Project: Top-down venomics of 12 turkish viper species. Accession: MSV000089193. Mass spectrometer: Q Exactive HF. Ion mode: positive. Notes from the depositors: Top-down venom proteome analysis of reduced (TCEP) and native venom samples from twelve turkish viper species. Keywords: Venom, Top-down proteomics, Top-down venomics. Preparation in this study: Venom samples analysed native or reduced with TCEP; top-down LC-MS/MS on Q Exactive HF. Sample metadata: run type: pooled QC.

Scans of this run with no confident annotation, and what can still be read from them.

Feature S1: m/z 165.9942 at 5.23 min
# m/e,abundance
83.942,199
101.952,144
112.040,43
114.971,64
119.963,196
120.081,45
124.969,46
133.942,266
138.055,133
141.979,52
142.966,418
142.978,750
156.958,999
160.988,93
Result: Likely inorganic or metal-containing ion. (p = 0.80)

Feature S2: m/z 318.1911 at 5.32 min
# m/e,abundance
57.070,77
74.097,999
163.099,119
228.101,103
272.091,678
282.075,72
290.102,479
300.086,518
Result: Fragments with one fitting formula: 74.097 C4H12N+, 57.070 C4H9+. No confident formula. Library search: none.

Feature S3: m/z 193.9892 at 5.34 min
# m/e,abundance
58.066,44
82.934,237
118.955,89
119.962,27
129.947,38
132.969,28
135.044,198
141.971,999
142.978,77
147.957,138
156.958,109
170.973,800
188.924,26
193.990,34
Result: Likely inorganic or metal-containing ion. (p = 0.80)

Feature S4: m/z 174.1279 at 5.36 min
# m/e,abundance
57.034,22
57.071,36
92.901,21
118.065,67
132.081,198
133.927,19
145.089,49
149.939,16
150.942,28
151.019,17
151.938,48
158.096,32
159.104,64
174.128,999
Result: [M+H]+ of C12H15N, probably 2,2,4-Trimethyl-1,2-dihydroquinoline, CC1=CC(C)(C)Nc2ccccc21. (p = 0.73).
Structure candidates for C12H15N [M+H]+, most likely first: 2,2,4-Trimethyl-1,2-dihydroquinoline, CC1=CC(C)(C)Nc2ccccc21, p=0.73; not listed, p=0.27
Peak assignments: m/z 57.071 C4H9+ loss of C8H7N; m/z 118.065 C8H8N+ loss of C4H8; m/z 132.081 C9H10N+ loss of C3H6; m/z 145.089 C10H11N+•; m/z 158.096 C11H12N+ loss of CH4; m/z 159.104 C11H13N+•; m/z 174.128 precursor

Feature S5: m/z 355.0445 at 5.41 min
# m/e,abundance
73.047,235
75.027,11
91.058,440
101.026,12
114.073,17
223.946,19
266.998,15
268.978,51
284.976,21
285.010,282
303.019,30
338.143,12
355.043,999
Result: Likely siloxane background ion. (p = 0.95)

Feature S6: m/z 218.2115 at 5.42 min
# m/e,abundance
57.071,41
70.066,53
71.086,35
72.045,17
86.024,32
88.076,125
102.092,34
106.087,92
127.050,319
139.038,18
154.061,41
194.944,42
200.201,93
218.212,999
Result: C12H28NO2+; most likely C12H27NO2 as [M+H]+. No structure assigned. (p = 0.98).
Structure candidates, most likely first: 2-[2-hydroxyethyl(octyl)amino]ethanol, CCCCCCCCN(CCO)CCO as [M+H]+, p=0.34; Dodecanoic acid, CCCCCCCCCCCC(=O)O as [M+NH4]+, p=0.30; not listed, p=0.36
Peak assignments: m/z 57.071 C4H9+ loss of C8H19NO2; m/z 70.066 C4H8N+ loss of C8H20O2; m/z 71.086 C5H11+ loss of C7H17NO2; m/z 72.045 C3H6NO+ loss of C9H22O; m/z 88.076 C4H10NO+ loss of C8H18O; m/z 102.092 C5H12NO+ loss of C7H16O; m/z 106.087 C4H12NO2+ loss of C8H16; m/z 200.201 C12H26NO+ loss of H2O; m/z 218.212 precursor

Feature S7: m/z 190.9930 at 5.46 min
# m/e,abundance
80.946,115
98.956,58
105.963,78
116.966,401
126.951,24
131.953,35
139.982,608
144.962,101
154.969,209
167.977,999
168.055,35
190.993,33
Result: Likely inorganic or metal-containing ion. (p = 0.80)

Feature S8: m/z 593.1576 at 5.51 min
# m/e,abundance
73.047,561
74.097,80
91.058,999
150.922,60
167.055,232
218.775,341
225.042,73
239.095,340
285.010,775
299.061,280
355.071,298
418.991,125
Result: Likely siloxane background ion. (p = 0.95)

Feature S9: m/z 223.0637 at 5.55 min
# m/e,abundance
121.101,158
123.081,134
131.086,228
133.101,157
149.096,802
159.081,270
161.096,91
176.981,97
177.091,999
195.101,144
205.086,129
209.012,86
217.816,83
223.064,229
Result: Fragments with one fitting formula: 131.086 C10H11+. No confident formula. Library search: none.

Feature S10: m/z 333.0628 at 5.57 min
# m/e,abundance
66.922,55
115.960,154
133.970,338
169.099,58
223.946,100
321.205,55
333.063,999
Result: [M+Na]+ of C12H14N4O4S; best candidate, uncertain: Sulfadoxine, COc1ncnc(NS(=O)(=O)c2ccc(N)cc2)c1OC. (p = 0.53).
Structure candidates for C12H14N4O4S [M+Na]+, most likely first: Sulfadoxine, COc1ncnc(NS(=O)(=O)c2ccc(N)cc2)c1OC, p=0.53; not listed, p=0.47

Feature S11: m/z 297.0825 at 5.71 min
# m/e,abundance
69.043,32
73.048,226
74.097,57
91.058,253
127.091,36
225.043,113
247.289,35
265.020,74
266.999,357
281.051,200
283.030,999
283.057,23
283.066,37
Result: Likely iron adduct ion: FeC10H25O4S+. (p = 0.68)

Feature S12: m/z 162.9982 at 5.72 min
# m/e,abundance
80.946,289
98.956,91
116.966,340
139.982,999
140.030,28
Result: Likely inorganic or metal-containing ion. (p = 0.80)

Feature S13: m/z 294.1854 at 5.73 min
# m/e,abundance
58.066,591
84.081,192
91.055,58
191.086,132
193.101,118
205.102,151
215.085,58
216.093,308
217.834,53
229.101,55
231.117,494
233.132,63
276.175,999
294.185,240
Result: [M+H]+ of C20H23NO, probably E-10-Hydroxyamitriptyline, CN(C)CCC=C1c2ccccc2CC(O)c2ccccc21. (p = 0.73).
Structure candidates for C20H23NO [M+H]+, most likely first: E-10-Hydroxyamitriptyline, CN(C)CCC=C1c2ccccc2CC(O)c2ccccc21, p=0.73; CN(C)CCCC1(O)C=c2ccccc2=Cc2ccccc21, p=0.04; CN(C)CCCC1(O)c2ccccc2C=Cc2ccccc21, p=0.04; not listed, p=0.19
Peak assignments: m/z 58.066 C3H8N+ dimethyliminium; m/z 84.081 C5H10N+; m/z 91.055 C7H7+ benzyl/tropylium; m/z 191.086 C15H11+ loss of C5H13NO; m/z 193.101 C15H13+ loss of C5H11NO; m/z 205.102 C16H13+ loss of C4H11NO; m/z 216.093 C17H12+•; m/z 231.117 C18H15+ loss of C2H9NO; m/z 233.132 C18H17+ loss of C2H7NO; m/z 276.175 C20H22N+ loss of H2O; m/z 294.185 precursor

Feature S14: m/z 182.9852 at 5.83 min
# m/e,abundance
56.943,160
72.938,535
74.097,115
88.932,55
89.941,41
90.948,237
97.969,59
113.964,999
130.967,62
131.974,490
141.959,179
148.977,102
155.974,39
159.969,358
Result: Likely inorganic or metal-containing ion. (p = 0.80)

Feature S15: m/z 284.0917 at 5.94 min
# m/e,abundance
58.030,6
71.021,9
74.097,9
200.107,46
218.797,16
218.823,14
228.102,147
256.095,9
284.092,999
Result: Tentative composition C16H14NO4+. (p = 0.56).
Peak assignments: m/z 200.107 C13H14NO+ loss of C3O3; m/z 228.102 C14H14NO2+ loss of C2O2; m/z 284.092 precursor
